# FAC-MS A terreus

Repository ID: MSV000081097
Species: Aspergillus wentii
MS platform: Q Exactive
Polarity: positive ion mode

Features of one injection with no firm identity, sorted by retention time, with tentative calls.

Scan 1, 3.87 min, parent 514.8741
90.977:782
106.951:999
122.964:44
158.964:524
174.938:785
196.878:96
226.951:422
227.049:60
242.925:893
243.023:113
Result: Reads as inorganic or metal-containing ion.

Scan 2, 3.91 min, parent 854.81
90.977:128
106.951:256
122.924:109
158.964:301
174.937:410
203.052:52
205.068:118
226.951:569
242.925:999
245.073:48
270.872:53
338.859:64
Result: Probably not a sample metabolite as such: salt cluster ion, C12H12O24Na12K+.

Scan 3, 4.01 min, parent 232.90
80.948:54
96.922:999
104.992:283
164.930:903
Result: Reads as inorganic or metal-containing ion.

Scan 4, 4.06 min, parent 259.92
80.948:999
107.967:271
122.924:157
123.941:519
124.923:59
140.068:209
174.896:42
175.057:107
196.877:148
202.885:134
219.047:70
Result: Reads as inorganic or metal-containing ion.

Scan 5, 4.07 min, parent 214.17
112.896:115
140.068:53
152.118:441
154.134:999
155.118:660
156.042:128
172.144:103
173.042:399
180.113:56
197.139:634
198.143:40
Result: No annotation.

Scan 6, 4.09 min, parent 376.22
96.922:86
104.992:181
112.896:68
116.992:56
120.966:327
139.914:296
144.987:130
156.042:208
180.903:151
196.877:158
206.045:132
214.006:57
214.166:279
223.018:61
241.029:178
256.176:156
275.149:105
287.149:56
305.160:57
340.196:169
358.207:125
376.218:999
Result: Unknown.

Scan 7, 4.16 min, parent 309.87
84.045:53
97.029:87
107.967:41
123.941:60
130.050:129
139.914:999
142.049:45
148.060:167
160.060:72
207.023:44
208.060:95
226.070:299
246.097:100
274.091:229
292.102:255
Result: Fragments with one fitting formula: 97.029 C5H5O2+, 84.045 C4H6NO+.

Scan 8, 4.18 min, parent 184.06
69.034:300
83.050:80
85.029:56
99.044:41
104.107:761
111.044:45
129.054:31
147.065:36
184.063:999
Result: Fragments with one fitting formula: 111.044 C6H7O2+, 99.044 C5H7O2+, 85.029 C4H5O2+.

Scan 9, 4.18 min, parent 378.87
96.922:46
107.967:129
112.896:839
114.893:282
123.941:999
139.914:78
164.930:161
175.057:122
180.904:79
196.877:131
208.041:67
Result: Reads as inorganic or metal-containing ion.

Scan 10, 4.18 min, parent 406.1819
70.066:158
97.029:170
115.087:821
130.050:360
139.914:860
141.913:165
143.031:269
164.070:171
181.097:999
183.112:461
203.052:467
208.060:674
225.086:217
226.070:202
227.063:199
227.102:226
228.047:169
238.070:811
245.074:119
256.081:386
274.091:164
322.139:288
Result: Fragments with one fitting formula: 130.050 C5H8NO3+, 115.087 C5H11N2O+, 97.029 C5H5O2+.

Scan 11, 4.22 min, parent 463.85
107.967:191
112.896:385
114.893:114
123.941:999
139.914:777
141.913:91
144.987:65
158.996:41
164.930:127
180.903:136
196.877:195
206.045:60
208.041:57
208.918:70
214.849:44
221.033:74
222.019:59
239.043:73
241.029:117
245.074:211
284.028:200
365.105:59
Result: Reads as inorganic or metal-containing ion.

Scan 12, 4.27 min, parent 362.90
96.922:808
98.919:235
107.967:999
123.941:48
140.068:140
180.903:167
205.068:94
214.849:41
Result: Reads as inorganic or metal-containing ion.

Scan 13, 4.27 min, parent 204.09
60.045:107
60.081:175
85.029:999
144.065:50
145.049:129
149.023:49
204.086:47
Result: Unassigned.

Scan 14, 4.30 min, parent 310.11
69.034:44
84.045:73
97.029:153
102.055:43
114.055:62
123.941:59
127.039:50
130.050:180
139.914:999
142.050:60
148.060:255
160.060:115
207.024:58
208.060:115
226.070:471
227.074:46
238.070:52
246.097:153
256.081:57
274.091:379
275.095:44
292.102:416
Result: Fragments with one fitting formula: 160.060 C6H10NO4+, 148.060 C5H10NO4+, 142.050 C6H8NO3+, 130.050 C5H8NO3+, 114.055 C5H8NO2+, 97.029 C5H5O2+.

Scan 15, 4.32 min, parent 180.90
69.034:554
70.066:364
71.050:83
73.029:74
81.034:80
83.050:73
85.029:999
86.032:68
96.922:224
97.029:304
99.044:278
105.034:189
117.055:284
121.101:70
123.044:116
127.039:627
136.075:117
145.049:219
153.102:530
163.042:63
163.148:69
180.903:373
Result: Not annotated.

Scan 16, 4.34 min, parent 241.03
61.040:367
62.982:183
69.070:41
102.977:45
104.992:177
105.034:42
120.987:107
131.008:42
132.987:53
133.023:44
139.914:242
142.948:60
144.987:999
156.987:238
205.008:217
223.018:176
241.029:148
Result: Not annotated.

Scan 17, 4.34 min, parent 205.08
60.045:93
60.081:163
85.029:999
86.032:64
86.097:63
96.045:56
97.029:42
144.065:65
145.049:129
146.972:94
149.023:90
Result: Fragments with one fitting formula: 145.049 C6H9O4+, 144.065 C6H10NO3+.

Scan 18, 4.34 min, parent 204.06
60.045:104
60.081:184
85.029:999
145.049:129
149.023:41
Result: Not annotated.

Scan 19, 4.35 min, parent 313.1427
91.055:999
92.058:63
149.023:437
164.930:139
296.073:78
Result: Fragments with one fitting formula: 91.055 C7H7+.

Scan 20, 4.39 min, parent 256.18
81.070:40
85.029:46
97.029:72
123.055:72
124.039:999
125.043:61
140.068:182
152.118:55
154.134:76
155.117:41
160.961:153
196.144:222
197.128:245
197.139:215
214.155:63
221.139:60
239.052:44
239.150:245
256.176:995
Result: Fragments with one fitting formula: 154.134 C8H16N3+, 152.118 C8H14N3+.

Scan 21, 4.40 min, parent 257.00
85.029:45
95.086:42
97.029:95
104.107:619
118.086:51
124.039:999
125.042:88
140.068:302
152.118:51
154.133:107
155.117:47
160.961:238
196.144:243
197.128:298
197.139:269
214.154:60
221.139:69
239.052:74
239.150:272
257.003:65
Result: No annotation.

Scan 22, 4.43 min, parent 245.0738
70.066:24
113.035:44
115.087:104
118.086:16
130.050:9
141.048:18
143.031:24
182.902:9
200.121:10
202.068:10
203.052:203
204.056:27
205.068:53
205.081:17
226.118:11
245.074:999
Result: Fragments with one fitting formula: 118.086 C5H12NO2+, 115.087 C5H11N2O+.
